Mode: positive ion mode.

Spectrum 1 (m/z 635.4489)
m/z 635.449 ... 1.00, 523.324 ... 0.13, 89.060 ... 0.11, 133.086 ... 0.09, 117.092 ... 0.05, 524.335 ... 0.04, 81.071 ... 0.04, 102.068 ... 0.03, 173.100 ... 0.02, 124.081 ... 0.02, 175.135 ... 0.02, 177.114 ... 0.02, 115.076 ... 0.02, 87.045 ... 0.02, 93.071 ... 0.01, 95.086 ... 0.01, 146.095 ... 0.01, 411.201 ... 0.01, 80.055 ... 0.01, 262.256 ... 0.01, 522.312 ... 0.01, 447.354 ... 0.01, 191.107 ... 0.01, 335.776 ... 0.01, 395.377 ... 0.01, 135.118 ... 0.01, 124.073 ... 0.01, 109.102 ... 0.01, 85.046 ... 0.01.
Ion C35H64NaO8+, likely [M+Na]+ of C35H64O8; structure open. A better scan would help confirm this. Retention time: 6.5 min.
Assigned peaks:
81.071 C6H9+
87.045 C4H7O2+
95.086 C7H11+
109.102 C8H13+
115.076 C6H11O2+
191.107 C12H15O2+
411.201 C19H32NaO8+
523.324 C27H48NaO8+
635.449 C35H64NaO8+ (precursor)

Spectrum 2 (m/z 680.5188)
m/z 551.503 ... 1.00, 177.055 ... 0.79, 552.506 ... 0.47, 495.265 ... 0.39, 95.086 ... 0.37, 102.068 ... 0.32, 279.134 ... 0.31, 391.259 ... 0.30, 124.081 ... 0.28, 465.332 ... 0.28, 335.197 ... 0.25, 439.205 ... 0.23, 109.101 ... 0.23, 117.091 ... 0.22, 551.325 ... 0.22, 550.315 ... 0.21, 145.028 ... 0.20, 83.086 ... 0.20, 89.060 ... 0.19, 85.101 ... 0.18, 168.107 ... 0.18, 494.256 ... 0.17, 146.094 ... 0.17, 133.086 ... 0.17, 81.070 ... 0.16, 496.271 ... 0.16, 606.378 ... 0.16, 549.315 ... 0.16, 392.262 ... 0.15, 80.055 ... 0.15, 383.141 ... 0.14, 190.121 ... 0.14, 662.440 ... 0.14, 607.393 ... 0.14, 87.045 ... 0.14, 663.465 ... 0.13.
[M+NH4]+ of C36H71O8P; a weak lead is CCCCCCCCCCCCCCCC(=O)OCC(COP(=O)(O)OC)OC(=O)CCCCCCCCCCCCCCC or something close to it. A better scan would help confirm this. Retention time: 6.5 min.
Ranked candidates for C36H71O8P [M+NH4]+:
CCCCCCCCCCCCCCCC(=O)OCC(COP(=O)(O)OC)OC(=O)CCCCCCCCCCCCCCC, p=0.33
something else, p=0.67
Assigned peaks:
81.070 C6H9+
83.086 C6H11+
85.101 C6H13+
87.045 C4H7O2+
95.086 C7H11+
109.101 C8H13+
117.091 C6H13O2+
145.028 C9H5O2+
177.055 C10H9O3+
335.197 C16H32O5P+
391.259 C20H40O5P+
465.332 C24H50O6P+
551.503 C35H67O4+

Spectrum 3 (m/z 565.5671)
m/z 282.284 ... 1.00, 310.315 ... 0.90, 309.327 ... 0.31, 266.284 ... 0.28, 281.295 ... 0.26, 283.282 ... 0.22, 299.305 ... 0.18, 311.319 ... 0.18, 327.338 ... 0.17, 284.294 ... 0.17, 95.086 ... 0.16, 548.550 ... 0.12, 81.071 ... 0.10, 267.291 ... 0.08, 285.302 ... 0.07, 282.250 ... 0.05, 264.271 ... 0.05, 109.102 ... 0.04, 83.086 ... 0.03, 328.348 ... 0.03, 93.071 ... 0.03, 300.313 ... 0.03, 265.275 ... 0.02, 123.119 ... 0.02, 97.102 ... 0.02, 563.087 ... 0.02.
Ion formula C36H73N2O2+; adduct and structure open. Some main peaks are unassigned, so the spectrum may be mixed. Retention time: 6.5 min.

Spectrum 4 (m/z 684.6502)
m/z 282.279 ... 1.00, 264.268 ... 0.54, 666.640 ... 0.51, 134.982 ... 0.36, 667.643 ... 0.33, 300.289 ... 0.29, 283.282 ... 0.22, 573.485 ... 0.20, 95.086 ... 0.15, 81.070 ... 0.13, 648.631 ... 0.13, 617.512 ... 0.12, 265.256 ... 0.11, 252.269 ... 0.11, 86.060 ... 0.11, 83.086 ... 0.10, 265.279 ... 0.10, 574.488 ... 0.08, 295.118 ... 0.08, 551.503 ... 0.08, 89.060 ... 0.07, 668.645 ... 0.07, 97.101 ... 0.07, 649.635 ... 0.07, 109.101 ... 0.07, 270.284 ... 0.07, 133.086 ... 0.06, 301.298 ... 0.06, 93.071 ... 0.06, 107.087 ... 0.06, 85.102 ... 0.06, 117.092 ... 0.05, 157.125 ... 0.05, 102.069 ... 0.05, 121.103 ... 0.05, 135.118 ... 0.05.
Ion C42H86NO5+, likely [M+H]+ of C42H85NO5; structure open. Retention time: 6.5 min.
Assigned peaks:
81.070 C6H9+
83.086 C6H11+
85.102 C6H13+
86.060 C4H8NO+
93.071 C7H9+
95.086 C7H11+
97.101 C7H13+
107.087 C8H11+
109.101 C8H13+
252.269 C17H34N+
264.268 C18H34N+
282.279 C18H36NO+
300.289 C18H38NO2+
648.631 C42H82NO3+ (loss of 2 H2O)
666.640 C42H84NO4+ (loss of H2O)

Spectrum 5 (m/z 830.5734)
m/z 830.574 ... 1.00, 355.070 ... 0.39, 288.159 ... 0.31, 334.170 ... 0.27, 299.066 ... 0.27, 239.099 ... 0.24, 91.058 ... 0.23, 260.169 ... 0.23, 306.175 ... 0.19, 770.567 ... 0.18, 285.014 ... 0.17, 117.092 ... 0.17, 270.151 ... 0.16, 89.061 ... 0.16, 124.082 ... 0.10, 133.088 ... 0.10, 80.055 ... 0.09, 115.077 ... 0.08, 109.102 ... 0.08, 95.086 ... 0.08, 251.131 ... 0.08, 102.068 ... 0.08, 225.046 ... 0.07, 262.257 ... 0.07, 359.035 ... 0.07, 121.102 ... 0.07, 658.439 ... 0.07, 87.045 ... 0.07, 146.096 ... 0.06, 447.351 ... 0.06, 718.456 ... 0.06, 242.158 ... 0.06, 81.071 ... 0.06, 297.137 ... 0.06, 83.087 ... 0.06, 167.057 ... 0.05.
By mass alone: 146.096 C10H12N+, 121.102 C9H13+, 95.086 C7H11+, 89.061 C4H9O2+, 87.045 C4H7O2+, 81.071 C6H9+. Often a marker: 89.061 (polyethylene glycol unit); isomers are possible. No confident formula. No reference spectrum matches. Retention time: 6.5 min.

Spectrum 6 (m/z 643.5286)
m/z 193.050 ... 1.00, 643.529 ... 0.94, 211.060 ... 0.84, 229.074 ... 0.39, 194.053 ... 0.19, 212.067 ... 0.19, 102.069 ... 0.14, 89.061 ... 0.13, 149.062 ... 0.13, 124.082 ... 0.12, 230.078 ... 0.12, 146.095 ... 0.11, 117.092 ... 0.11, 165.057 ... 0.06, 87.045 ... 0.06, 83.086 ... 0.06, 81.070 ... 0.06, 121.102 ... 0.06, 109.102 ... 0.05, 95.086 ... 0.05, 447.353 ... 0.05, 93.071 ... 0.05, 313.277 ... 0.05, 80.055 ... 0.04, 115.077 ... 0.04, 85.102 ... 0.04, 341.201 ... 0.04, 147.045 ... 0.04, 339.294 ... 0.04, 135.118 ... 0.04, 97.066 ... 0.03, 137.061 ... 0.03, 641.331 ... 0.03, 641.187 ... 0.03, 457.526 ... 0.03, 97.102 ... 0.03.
By mass alone: 109.102 C8H13+, 95.086 C7H11+, 87.045 C4H7O2+, 83.086 C6H11+, 81.070 C6H9+. No confident formula. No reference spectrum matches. Retention time: 6.5 min.

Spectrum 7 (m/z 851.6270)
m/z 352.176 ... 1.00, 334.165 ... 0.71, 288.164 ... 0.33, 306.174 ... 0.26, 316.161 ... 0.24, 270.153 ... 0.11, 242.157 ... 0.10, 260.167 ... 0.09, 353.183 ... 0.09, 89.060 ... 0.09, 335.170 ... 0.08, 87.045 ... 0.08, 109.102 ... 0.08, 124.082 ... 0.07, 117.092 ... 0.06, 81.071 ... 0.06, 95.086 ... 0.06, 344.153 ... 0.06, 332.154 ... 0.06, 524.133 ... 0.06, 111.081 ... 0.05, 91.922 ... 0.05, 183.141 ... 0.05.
By mass alone: 111.081 C7H11O+, 95.086 C7H11+, 89.060 C4H9O2+, 81.071 C6H9+. No confident formula. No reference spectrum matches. Retention time: 6.6 min.

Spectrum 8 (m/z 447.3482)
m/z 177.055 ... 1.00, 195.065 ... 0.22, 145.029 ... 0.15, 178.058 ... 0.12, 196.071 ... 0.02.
[M+H]+ of C28H46O4; a weak lead is octadecyl (E)-3-(4-hydroxy-3-methoxyphenyl)prop-2-enoate, CCCCCCCCCCCCCCCCCCOC(=O)C=Cc1ccc(O)c(OC)c1 or something close to it. Likely class: Cinnamic acids and derivatives. Retention time: 6.6 min.
Ranked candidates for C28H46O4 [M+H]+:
octadecyl (E)-3-(4-hydroxy-3-methoxyphenyl)prop-2-enoate, CCCCCCCCCCCCCCCCCCOC(=O)C=Cc1ccc(O)c(OC)c1, p=0.56
COc1cc(C=CC(=O)OCCCCCCCCCCCCCCCC(C)C)ccc1O, p=0.11
something else, p=0.33
Assigned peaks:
145.029 C9H5O2+
177.055 C10H9O3+
195.065 C10H11O4+

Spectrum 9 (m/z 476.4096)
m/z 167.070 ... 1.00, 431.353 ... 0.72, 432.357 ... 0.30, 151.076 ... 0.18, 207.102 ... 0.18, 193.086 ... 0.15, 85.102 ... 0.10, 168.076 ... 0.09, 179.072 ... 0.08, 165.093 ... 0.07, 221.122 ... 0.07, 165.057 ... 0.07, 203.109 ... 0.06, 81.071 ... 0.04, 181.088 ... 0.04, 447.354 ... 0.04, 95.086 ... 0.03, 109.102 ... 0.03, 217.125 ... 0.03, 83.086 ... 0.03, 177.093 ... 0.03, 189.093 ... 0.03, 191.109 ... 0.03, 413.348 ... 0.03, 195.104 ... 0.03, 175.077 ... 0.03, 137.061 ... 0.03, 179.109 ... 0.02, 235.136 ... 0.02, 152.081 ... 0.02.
Best ion formula, uncertain: C30H54NO3+. The call may need more than this one scan. Retention time: 6.6 min.
Assigned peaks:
85.102 C6H13+
151.076 C9H11O2+
167.070 C9H11O3+
193.086 C11H13O3+
207.102 C12H15O3+
431.353 C28H47O3+ (loss of C2H7N)

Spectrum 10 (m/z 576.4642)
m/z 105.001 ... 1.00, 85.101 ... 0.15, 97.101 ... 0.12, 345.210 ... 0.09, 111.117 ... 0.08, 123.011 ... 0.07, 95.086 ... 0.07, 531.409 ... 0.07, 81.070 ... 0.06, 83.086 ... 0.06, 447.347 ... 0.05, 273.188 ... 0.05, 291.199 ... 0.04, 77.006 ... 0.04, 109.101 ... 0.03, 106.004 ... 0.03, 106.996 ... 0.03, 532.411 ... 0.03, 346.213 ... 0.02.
Ion C32H66NO5S+, likely [M+NH4]+ of C32H62O5S; structure open. Likely class: Carboxylic acids and derivatives. Retention time: 6.6 min.
Ranked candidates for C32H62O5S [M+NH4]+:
CCCCCCCCCCCCCCOC(=O)CCS(=O)CCC(=O)OCCCCCCCCCCCC (in silico), p=0.19
something else, p=0.81
Assigned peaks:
81.070 C6H9+
83.086 C6H11+
85.101 C6H13+
95.086 C7H11+
97.101 C7H13+
105.001 C3H5O2S+
111.117 C8H15+
123.011 C3H7O3S+
273.188 C15H29O2S+
291.199 C15H31O3S+
531.409 C30H59O5S+ (loss of C2H7N)

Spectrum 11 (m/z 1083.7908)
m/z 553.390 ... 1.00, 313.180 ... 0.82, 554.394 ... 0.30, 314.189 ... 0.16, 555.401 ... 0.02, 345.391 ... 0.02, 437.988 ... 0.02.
Best ion formula, uncertain: C60H116NaO10S2+. Another ion of the same compound would help confirm this. Some main peaks are unassigned, so the spectrum may be mixed. Retention time: 6.6 min.

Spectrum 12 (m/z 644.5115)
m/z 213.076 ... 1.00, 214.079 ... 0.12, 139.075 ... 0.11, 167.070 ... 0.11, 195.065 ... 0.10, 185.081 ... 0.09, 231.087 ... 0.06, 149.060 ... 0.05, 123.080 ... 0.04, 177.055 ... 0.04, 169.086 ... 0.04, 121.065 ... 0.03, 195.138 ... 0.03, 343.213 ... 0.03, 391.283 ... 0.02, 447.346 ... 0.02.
Ion C36H70NO8+, likely [M+NH4]+ of C36H66O8; structure open. Retention time: 6.6 min.
Assigned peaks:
139.075 C8H11O2+
149.060 C9H9O2+
167.070 C9H11O3+
185.081 C9H13O4+
195.065 C10H11O4+
213.076 C10H13O5+
231.087 C10H15O6+

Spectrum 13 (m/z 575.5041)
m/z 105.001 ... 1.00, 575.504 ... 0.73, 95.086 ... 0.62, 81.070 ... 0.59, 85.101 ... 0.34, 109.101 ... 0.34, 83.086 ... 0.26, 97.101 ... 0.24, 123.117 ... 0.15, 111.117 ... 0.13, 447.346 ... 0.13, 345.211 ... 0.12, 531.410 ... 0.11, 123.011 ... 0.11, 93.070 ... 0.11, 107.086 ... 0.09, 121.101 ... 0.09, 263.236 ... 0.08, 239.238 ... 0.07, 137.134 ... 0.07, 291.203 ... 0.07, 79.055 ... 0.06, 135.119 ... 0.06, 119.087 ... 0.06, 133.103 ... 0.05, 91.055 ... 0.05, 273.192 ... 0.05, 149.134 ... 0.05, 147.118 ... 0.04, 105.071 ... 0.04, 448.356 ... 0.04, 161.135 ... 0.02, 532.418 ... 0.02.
By mass alone: 123.117 C9H15+, 121.101 C9H13+, 111.117 C8H15+, 109.101 C8H13+, 107.086 C8H11+, 97.101 C7H13+, 95.086 C7H11+, 93.070 C7H9+, 85.101 C6H13+, 83.086 C6H11+, 81.070 C6H9+, 79.055 C6H7+. No confident formula. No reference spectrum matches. Retention time: 6.6 min.

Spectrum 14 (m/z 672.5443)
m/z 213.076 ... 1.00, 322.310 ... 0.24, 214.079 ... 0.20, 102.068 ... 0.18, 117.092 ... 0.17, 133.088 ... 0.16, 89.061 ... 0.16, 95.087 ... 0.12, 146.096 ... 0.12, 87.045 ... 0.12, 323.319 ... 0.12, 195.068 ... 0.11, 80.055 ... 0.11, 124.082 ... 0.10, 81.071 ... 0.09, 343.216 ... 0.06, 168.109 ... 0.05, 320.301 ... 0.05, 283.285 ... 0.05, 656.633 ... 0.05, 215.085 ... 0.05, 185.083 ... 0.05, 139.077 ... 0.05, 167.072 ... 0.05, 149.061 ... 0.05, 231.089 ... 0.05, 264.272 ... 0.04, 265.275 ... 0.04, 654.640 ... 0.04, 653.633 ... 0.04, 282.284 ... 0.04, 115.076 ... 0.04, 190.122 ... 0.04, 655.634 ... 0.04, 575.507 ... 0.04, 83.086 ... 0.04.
By mass alone: 146.096 C10H12N+, 87.045 C4H7O2+, 81.071 C6H9+. No confident formula. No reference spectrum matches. Retention time: 6.6 min.

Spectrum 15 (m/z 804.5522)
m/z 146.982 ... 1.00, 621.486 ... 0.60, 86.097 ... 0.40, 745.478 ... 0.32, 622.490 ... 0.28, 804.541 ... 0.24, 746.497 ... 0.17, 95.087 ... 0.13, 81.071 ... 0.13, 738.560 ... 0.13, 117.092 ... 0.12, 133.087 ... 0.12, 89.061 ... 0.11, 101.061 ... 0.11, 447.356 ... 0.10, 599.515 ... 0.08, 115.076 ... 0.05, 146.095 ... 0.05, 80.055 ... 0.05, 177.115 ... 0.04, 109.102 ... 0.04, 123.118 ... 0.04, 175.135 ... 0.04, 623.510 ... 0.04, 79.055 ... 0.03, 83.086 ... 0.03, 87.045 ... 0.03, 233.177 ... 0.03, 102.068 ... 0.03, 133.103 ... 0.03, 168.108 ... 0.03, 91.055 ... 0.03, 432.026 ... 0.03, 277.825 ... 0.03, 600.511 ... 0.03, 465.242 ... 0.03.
Tentatively the lipid PC 36:4 (C44H80NO8P, [M+Na]+). A better scan would help confirm this. Retention time: 6.7 min.
Assigned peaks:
81.071 C6H9+
86.097 C5H12N+
95.087 C7H11+
101.061 C5H9O2+
109.102 C8H13+
115.076 C6H11O2+
146.095 C8H13NNa+
146.982 C2H5NaO4P+
745.478 C41H71NaO8P+ (loss of C3H9N)

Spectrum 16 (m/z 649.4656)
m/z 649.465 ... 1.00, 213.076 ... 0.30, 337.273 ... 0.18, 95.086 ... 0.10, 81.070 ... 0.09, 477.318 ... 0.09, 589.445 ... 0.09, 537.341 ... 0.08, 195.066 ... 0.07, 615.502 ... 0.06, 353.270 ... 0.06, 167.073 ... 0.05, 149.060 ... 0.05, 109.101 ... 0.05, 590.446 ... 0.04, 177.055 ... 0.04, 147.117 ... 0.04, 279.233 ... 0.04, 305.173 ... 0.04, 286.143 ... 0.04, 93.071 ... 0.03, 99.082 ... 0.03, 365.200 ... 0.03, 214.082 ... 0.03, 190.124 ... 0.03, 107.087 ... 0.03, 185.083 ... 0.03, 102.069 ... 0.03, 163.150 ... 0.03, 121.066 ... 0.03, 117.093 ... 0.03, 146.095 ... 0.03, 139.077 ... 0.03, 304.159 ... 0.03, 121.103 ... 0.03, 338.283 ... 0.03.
Ion C36H66NaO8+, likely [M+Na]+ of C36H66O8; structure open. Likely class: Carboxylic acids and derivatives. A better scan would help confirm this. Retention time: 6.7 min.
Assigned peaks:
81.070 C6H9+
93.071 C7H9+
95.086 C7H11+
109.101 C8H13+
147.117 C11H15+
149.060 C9H9O2+
177.055 C10H9O3+
195.066 C10H11O4+
213.076 C10H13O5+
279.233 C18H31O2+
286.143 C14H22O6+•
305.173 C16H26NaO4+
337.273 C21H37O3+
353.270 C21H37O4+
477.318 C26H46NaO6+
537.341 C28H50NaO8+
589.445 C34H62NaO6+ (loss of C2H4O2)
649.465 C36H66NaO8+ (precursor)

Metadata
Sample origin: Zea mays with Bacillus subtilis
Mass spectrometer: Q-Exactive
Preparation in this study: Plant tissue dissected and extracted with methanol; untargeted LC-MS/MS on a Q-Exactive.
Extract: methanol
Material: corn plant tissue
Treatment: Bacillus subtilis inoculation
Study: Corn-Bacillus Interaction V
